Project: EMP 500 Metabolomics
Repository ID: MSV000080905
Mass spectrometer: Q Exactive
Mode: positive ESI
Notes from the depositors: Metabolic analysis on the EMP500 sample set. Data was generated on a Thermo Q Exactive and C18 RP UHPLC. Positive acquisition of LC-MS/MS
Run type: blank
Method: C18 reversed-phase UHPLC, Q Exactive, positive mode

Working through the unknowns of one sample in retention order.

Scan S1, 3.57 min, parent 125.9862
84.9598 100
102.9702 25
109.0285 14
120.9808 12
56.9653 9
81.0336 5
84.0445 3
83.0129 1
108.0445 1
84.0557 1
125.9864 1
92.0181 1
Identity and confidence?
Likely calcium adduct ion: CaC3H4NO2+. (p = 0.65)

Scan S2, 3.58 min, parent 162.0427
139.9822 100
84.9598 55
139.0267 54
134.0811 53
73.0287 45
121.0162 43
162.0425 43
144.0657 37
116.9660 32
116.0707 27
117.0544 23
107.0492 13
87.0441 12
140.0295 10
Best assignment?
By mass alone: 87.0441 C4H7O2+.

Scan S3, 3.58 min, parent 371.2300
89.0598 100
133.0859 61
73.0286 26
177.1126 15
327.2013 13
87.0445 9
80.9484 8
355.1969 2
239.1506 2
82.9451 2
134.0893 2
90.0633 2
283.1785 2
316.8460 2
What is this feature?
By mass alone: 133.0859 C6H13O3+, 89.0598 C4H9O2+, 87.0445 C4H7O2+, 73.0286 C3H5O2+. Often a marker: 133.0859 (polyethylene glycol unit), 89.0598 (polyethylene glycol unit); isomers are possible.

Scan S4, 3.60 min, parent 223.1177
73.0286 100 C3H5O2+
89.0597 52 C4H9O2+
113.9636 25
155.9749 24
200.9726 22
159.9694 22
141.9587 17
133.0858 17 C6H13O3+
177.9562 15
149.0233 10
131.9743 10
195.1232 8 C8H19O5+
156.9827 8
174.9928 5
Which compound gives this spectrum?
Tentatively 2-[2-[2-(2-hydroxyethoxy)ethoxy]ethoxy]ethyl formate, O=COCCOCCOCCOCCO (C9H18O6, [M+H]+). Likely class: Carboxylic acids and derivatives. (p = 0.51).
Possible structures for C9H18O6 [M+H]+ (probability): 2-[2-[2-(2-hydroxyethoxy)ethoxy]ethoxy]ethyl formate, O=COCCOCCOCCOCCO: 51% | not listed: 49%

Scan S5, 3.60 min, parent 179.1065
73.0286 100 C3H5O2+
179.1063 43 C11H15O2+ (precursor)
56.9652 31
57.0339 28 C3H5O+
97.9912 18
116.0018 16
151.0755 11 C9H11O2+
89.0598 9
119.0490 8 C8H7O+
155.9749 5
58.0656 2
134.0120 2
91.0540 2
113.9638 2
Which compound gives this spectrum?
C11H15O2+; most likely C11H14O2 as [M+H]+. No structure assigned. (p = 0.84)

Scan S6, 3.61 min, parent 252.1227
252.1228 100 C13H18NO4+ (precursor)
224.0917 84 C11H14NO4+
196.0602 84 C9H10NO4+
80.9479 39
82.9450 21
87.0441 19 C4H7O2+
73.0286 8 C3H5O2+
197.0639 6
141.0675 4
89.0594 4 C4H9O2+
62.0377 4
64.9175 4
66.0846 3
What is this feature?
Tentatively CCOC(=O)c1cc(C(=O)OCC)c(C)nc1C (C13H17NO4, [M+H]+). (p = 0.64).
Possible structures (probability): CCOC(=O)c1cc(C(=O)OCC)c(C)nc1C as [M+H]+: 64% | diethyl 1-ethylpyridin-1-ium-3,5-dicarboxylate, CCOC(=O)c1cc(C(=O)OCC)c[n+](CC)c1 as [M]+: 6% | not listed: 30%

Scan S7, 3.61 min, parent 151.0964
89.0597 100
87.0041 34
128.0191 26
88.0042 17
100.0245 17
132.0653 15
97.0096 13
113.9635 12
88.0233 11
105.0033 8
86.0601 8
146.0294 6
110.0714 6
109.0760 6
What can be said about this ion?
[M+H]+ of C6H14O4, probably Triethylene glycol, OCCOCCOCCO. Much of the strong signal is not assigned to this ion.

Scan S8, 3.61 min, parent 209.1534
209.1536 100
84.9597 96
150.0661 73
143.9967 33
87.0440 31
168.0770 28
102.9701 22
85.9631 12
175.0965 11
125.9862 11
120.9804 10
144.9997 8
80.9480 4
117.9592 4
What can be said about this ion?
Ion formula C13H21O2+; adduct and structure open. This scan alone may not settle the call. Much of the strong signal is not assigned to this ion.

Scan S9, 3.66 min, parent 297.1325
133.0647 100 C9H9O+
87.0441 24 C4H7O2+
232.9280 22
250.9383 12
204.9331 6
84.9600 5
134.0685 5
175.0963 4
103.0387 4
89.0599 2
69.0340 2
214.9177 2
107.0855 2
158.9274 2
What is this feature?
C15H21O6+; most likely C15H20O6 as [M+H]+. No structure assigned. This scan alone may not settle the call. (p = 0.76)

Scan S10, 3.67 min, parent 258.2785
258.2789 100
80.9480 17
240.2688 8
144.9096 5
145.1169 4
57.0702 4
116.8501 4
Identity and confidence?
Tentative composition C16H36NO+.

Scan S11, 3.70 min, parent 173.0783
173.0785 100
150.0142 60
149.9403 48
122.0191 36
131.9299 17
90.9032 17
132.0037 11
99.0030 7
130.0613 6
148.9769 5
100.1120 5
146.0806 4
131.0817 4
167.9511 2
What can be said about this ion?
Tentative composition C6H14NaO4+. This scan alone may not settle the call. Much of the strong signal is not assigned to this ion.

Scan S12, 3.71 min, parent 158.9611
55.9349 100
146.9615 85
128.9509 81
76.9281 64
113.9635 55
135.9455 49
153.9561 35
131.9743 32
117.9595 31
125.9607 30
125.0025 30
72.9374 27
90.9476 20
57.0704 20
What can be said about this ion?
Reads as inorganic or metal-containing ion. (p = 0.80)

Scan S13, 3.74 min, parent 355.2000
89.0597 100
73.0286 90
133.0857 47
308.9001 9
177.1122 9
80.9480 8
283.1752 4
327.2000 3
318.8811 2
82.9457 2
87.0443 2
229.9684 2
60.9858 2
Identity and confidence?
Ranked ion formulas (unconfirmed): C17H33NaO4P+ (67% of fragment height). By mass alone: 89.0597 C4H9O2+, 73.0286 C3H5O2+. Often a marker: 89.0597 (polyethylene glycol unit); isomers are possible.

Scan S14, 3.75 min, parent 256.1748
89.0597 100 C4H9O2+
133.0859 66 C6H13O3+
239.1487 54 C10H23O6+
232.9281 28
250.9386 16
84.9597 15
204.9337 14
80.9478 8
87.0440 8 C4H7O2+
158.9282 7
195.1383 7
176.9382 7
214.2524 4
151.0967 4
What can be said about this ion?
[M+NH4]+ of C10H22O6; a weak lead is pentaethylene glycol, OCCOCCOCCOCCOCCO or something close to it. (p = 0.59).
Possible structures for C10H22O6 [M+NH4]+ (probability): pentaethylene glycol, OCCOCCOCCOCCOCCO: 29% | not listed: 71%

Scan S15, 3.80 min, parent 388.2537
89.0597 100 C4H9O2+ (piece *CCOCCO)
133.0858 58 C6H13O3+ (piece *CCOCCOCCO)
371.2253 19
177.1115 17 C8H17O4+ (piece *CCOCCOCCOCCO)
80.9480 11
87.0440 4 C4H7O2+
82.9449 4
356.3579 3
132.0444 3
324.1879 2
193.9215 2
Best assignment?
[M+NH4]+ of C16H34O9, probably Octaethylene glycol, OCCOCCOCCOCCOCCOCCOCCOCCO. Likely class: Organooxygen compounds. (p = 0.89).
Possible structures for C16H34O9 [M+NH4]+ (probability): Octaethylene glycol, OCCOCCOCCOCCOCCOCCOCCOCCO: 89% | not listed: 11%

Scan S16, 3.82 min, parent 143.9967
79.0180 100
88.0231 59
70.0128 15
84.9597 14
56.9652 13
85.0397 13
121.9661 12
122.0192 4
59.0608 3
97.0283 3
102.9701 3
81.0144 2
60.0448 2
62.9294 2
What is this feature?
By mass alone: 79.0180 C5H3O+.

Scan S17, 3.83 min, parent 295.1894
85.0285 100 C4H5O2+
221.1174 100 C13H17O3+
57.0703 42 C4H9+
101.0230 41 C4H5O3+
175.1119 38 C12H15O+
193.1221 31 C12H17O2+
73.0285 29 C3H5O2+
239.1279 24 C13H19O4+
139.1119 22 C9H15O+
295.1906 22 C17H27O4+ (precursor)
203.1066 11
89.0599 11
133.0645 9 C9H9O+
87.0442 9 C4H7O2+
What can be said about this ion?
C17H27O4+; most likely C17H26O4 as [M+H]+. No structure assigned. (p = 0.86)

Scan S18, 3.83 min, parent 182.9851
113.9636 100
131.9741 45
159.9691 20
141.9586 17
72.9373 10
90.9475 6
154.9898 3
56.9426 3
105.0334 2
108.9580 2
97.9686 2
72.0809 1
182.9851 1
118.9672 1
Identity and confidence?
Reads as inorganic or metal-containing ion. (p = 0.80)

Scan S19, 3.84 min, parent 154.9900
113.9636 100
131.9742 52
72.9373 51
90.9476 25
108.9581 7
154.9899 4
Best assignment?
Reads as inorganic or metal-containing ion. (p = 0.80)

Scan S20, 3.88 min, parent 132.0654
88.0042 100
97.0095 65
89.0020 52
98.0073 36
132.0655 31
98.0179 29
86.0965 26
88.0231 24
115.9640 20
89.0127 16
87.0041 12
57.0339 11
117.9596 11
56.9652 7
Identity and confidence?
Tentative composition C5H10NO3+. This spectrum alone may not be enough to confirm it. Much of the strong signal is not assigned to this ion.

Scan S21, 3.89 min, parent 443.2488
73.0286 100 C3H5O2+
89.0597 79 C4H9O2+
133.0862 38 C6H13O3+
80.9478 20
87.0442 7 C4H7O2+
205.1078 6 C9H17O5+
177.1120 4 C8H17O4+
82.9447 4
77.9679 3
Which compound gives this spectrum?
C19H39O11+; most likely C19H38O11 as [M+H]+. No structure assigned. (p = 0.76).
Possible structures for C19H38O11 [M+H]+ (probability): O=COCCOCCOCCOCCOCCOCCOCCOCCOCCO (in silico): 17% | O=C(O)CCOCCOCCOCCOCCOCCOCCOCCOCCO: 5% | not listed: 78%

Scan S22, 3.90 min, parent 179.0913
73.0286 100 C3H5O2+
56.9652 31
97.9913 13
116.0017 12
89.0596 11 C4H9O2+
119.0491 6
155.9744 6
149.0601 5
121.0284 4
58.0656 2
113.9640 2
134.0128 2
74.0321 2
121.0172 1
Annotation?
Tentative composition C7H15O5+. (p = 0.63).
Possible structures for C7H14O5 [M+H]+ (probability): 2-[2-(2-hydroxyethoxy)ethoxy]ethyl formate, O=COCCOCCOCCO: 40% | not listed: 60%

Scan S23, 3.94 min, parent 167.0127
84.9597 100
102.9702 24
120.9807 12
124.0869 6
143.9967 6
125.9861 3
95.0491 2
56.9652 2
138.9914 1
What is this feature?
Reads as inorganic or metal-containing ion. (p = 0.80)

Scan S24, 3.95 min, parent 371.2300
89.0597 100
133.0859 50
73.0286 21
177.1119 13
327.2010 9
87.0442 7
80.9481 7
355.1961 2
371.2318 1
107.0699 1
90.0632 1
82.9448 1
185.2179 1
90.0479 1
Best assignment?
By mass alone: 133.0859 C6H13O3+, 89.0597 C4H9O2+, 87.0442 C4H7O2+, 73.0286 C3H5O2+. Often a marker: 133.0859 (polyethylene glycol unit), 89.0597 (polyethylene glycol unit); isomers are possible.

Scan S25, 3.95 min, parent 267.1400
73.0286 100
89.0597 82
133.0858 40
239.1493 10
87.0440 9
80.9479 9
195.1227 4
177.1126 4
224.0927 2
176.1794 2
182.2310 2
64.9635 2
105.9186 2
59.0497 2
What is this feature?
By mass alone: 89.0597 C4H9O2+, 87.0440 C4H7O2+, 73.0286 C3H5O2+. Often a marker: 89.0597 (polyethylene glycol unit); isomers are possible.

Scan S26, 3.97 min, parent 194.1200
194.1174 100 C11H16NO2+ (precursor)
135.0439 53 C8H7O2+
89.0597 20
58.0656 15 C3H8N+
167.0702 12
95.0491 7 C6H7O+
133.0858 5
149.0604 3 C9H9O2+
87.0440 3 C4H7O2+
107.0489 3 C7H7O+
136.0473 2
123.0805 2
111.9683 1
107.0703 1
Best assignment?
C11H16NO2+; most likely C11H15NO2 as [M+H]+. No structure assigned. (p = 0.86)

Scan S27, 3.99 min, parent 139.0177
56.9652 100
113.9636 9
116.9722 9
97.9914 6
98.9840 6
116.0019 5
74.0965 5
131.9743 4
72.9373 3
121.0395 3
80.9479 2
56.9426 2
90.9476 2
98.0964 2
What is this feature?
Reads as inorganic or metal-containing ion. (p = 0.80)

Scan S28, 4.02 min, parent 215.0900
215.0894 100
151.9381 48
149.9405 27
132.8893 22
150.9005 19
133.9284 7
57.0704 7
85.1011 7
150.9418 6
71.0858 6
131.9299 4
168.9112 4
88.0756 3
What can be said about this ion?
By mass alone: 85.1011 C6H13+, 71.0858 C5H11+, 57.0704 C4H9+.

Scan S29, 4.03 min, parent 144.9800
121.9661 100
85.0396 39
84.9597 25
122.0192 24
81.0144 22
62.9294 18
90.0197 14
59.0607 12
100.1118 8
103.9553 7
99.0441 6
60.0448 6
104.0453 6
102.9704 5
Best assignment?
Neutral losses: C2H4O2 to 84.9597.
